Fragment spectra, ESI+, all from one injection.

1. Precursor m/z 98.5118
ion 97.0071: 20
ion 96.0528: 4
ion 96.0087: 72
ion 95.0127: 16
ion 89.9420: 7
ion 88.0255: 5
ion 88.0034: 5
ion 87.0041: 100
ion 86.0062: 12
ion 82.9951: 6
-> Not annotated. Elutes at 5.7 min.

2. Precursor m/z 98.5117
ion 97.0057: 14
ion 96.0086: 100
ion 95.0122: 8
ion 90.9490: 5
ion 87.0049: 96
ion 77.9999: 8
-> No annotation. Elutes at 5.8 min.

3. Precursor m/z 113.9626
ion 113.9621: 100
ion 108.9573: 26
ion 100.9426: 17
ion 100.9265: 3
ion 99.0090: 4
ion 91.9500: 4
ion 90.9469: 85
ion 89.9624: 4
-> Reads as inorganic or metal-containing ion. Confidence 0.80. Elutes at 5.5 min.

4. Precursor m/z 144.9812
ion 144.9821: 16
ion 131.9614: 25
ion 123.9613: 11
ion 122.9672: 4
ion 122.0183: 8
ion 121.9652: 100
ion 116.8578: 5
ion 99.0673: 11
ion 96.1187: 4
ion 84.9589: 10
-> Reads as inorganic or metal-containing ion. Confidence 0.80. Elutes at 5.4 min.

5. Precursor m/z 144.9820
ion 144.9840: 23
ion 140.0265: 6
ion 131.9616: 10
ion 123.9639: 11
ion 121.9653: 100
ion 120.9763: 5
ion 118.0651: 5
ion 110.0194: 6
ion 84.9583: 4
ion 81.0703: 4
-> Reads as inorganic or metal-containing ion. Confidence 0.80. Elutes at 5.6 min.

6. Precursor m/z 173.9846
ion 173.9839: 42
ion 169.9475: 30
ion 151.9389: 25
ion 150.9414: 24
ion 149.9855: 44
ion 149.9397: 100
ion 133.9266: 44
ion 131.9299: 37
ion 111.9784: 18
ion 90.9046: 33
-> No annotation. Elutes at 5.4 min.

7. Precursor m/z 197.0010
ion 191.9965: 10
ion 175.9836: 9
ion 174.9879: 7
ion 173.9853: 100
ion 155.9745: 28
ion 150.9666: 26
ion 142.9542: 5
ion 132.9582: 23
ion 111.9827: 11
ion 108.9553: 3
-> Reads as inorganic or metal-containing ion. Confidence 0.80. Elutes at 5.5 min.

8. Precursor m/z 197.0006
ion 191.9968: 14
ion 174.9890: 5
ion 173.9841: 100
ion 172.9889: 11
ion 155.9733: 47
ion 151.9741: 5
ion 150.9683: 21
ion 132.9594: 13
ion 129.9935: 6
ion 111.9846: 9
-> Reads as inorganic or metal-containing ion. Confidence 0.80. Elutes at 5.6 min.

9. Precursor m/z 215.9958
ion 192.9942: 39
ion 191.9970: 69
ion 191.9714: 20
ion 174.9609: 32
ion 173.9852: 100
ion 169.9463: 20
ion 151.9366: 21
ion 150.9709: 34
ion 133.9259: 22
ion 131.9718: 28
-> Best ion formula, uncertain: C7H6NO5S+. Some main peaks are unassigned, so the spectrum may be mixed. Elutes at 5.7 min.

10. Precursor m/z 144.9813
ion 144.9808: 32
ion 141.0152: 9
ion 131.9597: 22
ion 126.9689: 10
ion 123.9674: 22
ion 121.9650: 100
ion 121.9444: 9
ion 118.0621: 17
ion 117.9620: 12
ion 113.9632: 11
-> Reads as inorganic or metal-containing ion. A better scan would help confirm this. Confidence 0.77. Elutes at 5.4 min.

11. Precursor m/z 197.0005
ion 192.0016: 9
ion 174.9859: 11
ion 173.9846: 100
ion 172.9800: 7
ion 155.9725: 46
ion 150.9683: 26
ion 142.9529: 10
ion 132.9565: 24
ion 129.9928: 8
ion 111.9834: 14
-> Reads as inorganic or metal-containing ion. Confidence 0.80. Elutes at 5.7 min.

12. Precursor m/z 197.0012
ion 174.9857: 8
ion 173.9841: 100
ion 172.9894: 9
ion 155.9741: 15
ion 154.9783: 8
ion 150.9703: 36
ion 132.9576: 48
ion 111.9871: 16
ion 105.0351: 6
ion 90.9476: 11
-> Reads as inorganic or metal-containing ion. Confidence 0.80. Elutes at 4.5 min.

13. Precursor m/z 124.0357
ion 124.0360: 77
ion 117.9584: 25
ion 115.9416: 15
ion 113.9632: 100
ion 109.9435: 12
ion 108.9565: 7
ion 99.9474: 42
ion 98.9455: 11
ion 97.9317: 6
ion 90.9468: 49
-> Reads as inorganic or metal-containing ion. Confidence 0.80. Elutes at 5.9 min.

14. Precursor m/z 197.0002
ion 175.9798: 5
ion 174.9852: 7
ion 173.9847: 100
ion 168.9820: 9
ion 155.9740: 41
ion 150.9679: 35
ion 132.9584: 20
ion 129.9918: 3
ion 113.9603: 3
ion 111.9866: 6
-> Reads as inorganic or metal-containing ion. Confidence 0.80. Elutes at 5.0 min.

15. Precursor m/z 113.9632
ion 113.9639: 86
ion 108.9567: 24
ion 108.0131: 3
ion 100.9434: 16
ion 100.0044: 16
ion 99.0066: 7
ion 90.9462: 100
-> Reads as inorganic or metal-containing ion. Confidence 0.80. Elutes at 5.0 min.

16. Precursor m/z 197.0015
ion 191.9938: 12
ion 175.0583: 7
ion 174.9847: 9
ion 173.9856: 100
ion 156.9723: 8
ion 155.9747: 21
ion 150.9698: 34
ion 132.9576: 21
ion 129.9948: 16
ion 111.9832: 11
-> Reads as inorganic or metal-containing ion. Confidence 0.80. Elutes at 4.5 min.

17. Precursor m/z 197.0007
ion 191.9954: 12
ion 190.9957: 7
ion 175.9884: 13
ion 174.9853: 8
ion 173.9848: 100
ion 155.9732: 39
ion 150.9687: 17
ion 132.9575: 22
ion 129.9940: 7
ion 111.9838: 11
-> Reads as inorganic or metal-containing ion. Confidence 0.80. Elutes at 5.6 min.

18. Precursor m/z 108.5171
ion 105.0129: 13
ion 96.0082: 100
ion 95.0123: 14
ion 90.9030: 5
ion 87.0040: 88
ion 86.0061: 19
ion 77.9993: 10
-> No confident match or formula. Elutes at 5.3 min.

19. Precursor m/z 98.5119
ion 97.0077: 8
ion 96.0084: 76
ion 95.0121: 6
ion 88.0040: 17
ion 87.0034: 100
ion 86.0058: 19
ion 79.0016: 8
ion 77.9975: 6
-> Unassigned. Elutes at 5.0 min.

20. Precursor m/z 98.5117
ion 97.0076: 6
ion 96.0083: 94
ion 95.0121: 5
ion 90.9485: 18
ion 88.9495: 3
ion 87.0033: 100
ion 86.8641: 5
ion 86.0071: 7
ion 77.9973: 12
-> No annotation. Elutes at 5.5 min.

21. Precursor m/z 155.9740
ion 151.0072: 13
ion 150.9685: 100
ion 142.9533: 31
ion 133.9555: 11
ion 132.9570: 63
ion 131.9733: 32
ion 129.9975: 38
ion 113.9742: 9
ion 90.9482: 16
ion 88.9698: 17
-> Reads as inorganic or metal-containing ion. Confidence 0.80. Elutes at 5.9 min.

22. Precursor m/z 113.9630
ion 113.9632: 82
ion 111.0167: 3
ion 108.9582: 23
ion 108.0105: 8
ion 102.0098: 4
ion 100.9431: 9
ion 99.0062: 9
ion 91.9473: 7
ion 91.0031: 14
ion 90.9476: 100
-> Reads as inorganic or metal-containing ion. Confidence 0.80. Elutes at 5.5 min.

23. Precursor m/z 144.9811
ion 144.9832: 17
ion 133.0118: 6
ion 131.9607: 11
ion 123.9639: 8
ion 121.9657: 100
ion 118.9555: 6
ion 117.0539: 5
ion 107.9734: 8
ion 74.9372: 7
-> Reads as inorganic or metal-containing ion. Confidence 0.80. Elutes at 5.6 min.

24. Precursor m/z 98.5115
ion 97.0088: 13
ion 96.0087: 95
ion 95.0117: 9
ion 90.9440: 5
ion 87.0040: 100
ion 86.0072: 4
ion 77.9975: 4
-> Unassigned. Elutes at 5.9 min.

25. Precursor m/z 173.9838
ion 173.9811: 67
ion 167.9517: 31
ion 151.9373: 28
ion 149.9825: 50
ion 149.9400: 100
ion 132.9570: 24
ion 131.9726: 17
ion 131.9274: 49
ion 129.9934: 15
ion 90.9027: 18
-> Reads as inorganic or metal-containing ion. A better scan would help confirm this. Confidence 0.78. Elutes at 5.9 min.

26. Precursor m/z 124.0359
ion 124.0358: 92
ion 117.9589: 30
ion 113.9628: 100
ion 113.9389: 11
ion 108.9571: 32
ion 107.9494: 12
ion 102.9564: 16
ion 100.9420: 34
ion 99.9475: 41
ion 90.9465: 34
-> Reads as inorganic or metal-containing ion. Confidence 0.80. Elutes at 5.9 min.

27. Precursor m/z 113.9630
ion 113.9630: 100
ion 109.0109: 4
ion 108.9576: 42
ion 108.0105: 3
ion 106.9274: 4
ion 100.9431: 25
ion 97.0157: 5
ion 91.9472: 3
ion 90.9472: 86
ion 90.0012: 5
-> Reads as inorganic or metal-containing ion. Confidence 0.80. Elutes at 4.9 min.

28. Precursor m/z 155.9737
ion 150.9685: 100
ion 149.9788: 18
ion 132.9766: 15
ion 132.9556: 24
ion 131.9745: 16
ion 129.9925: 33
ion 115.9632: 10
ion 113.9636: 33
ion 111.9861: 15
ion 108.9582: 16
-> Reads as inorganic or metal-containing ion. Confidence 0.80. Elutes at 5.9 min.

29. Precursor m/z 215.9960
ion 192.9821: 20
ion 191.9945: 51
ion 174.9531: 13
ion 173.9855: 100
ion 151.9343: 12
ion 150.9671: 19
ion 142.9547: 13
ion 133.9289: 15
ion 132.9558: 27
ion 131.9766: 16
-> Best ion formula, uncertain: C7H6NO5S+. Elutes at 5.7 min.

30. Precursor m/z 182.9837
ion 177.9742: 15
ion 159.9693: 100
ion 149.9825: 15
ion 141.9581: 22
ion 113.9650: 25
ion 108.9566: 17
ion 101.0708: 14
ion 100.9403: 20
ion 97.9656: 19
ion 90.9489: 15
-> Not annotated. Elutes at 5.0 min.

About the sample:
Mass spectrometer: maXis
This injection: method: reverse phase C18, ESI positive, maXis II; run type: blank
Title: twin study
Accession: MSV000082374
